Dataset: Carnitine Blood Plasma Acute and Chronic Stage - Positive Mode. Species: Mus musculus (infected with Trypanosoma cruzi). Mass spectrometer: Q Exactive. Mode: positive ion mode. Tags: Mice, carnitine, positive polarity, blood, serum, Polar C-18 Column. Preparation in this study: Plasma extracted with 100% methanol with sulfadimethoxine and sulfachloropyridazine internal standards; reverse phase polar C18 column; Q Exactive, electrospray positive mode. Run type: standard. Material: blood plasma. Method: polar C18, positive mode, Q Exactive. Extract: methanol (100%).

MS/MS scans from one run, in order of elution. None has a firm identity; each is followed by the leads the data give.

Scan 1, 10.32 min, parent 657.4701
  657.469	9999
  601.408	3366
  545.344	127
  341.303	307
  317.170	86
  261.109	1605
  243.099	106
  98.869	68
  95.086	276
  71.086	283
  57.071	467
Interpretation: Mass differences fit C4H8 to 601.408. Low-mass fragments fit 95.086 C7H11+, 71.086 C5H11+, 57.071 C4H9+. Ranked ion formulas (unconfirmed): C35H65N2O9+, score 0.16. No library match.

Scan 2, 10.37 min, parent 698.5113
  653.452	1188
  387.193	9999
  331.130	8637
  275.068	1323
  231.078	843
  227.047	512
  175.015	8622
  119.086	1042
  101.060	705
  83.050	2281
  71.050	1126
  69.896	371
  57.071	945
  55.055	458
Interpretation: Low-mass fragments fit 119.086 C9H11+, 101.060 C5H9O2+, 83.050 C5H7O+, 71.050 C4H7O+, 57.071 C4H9+. Ranked ion formulas (unconfirmed): C37H74NNaO7P+, score 0.25. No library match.

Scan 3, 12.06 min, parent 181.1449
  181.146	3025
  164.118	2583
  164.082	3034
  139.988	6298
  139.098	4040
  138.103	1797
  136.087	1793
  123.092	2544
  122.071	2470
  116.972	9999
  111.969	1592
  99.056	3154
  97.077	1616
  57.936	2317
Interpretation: Tentative composition C9H17N4+.

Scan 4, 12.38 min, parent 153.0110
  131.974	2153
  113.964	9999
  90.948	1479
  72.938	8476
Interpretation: Likely inorganic or metal-containing ion.
